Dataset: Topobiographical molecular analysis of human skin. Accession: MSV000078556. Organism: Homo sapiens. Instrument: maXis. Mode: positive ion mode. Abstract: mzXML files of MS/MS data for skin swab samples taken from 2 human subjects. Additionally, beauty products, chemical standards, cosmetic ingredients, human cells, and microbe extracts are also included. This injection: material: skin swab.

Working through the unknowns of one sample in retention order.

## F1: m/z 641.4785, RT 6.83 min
113.136/108; 133.085/447 C6H13O3+; 177.112/470 C8H17O4+; 183.209/205 C13H27+; 219.134/108 C14H19O2+; 221.137/242 C10H21O5+; 235.147/108 C18H19+; 265.162/186 C12H25O6+; 271.261/186 C17H35O2+; 309.191/388 C14H29O7+; 315.286/127 C19H39O3+; 325.206/231; 337.098/198; 415.257/153; 459.275/324 C20H43O11+; 460.278/186; 550.216/116; 641.482/999 precursor
Best ion formula, uncertain: C33H69O11+.
Chance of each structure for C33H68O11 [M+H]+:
  C13-Alcohol-10-ethoxylate, CCCCCCCCCCCCCOCCOCCOCCOCCOCCOCCOCCOCCOCCOCCO, p=14%
  something else, p=86%

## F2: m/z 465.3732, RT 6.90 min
113.133/119 C8H17+; 127.156/80; 133.085/475; 177.112/364; 183.211/160 C13H27+; 221.138/119; 227.232/83; 239.147/237 C10H23O6+; 271.264/108 C17H35O2+; 283.175/999 C12H27O7+; 284.175/182; 285.175/116; 316.850/75; 420.167/75; 421.350/102 C23H49O6+; 430.289/80; 463.300/105; 465.376/182 precursor
C25H53O7+; most likely C25H52O7 as [M+H]+. No structure assigned.
Chance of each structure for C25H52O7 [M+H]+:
  CCCCCCCCCCCCCOCCOCCOCCOCCOCCOCCO, p=21%
  CC(C)CCCCCCCCCCOCCOCCOCCOCCOCCOCCO, p=12%
  something else, p=67%

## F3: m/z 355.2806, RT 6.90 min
108.089/18; 109.101/26 C8H13+; 119.084/19 C9H11+; 121.101/29 C9H13+; 147.113/17; 151.143/17; 153.170/21; 155.142/18 C10H19O+; 165.161/27 C12H21+; 179.177/23 C13H23+; 221.189/16 C15H25O+; 245.224/67 C18H29+; 246.232/23; 247.233/15; 263.236/146 C18H31O+; 264.238/30; 337.270/99 C21H37O3+; 355.280/999 precursor
A weak lead: MG 18:2, C21H38O4, [M+H]+.
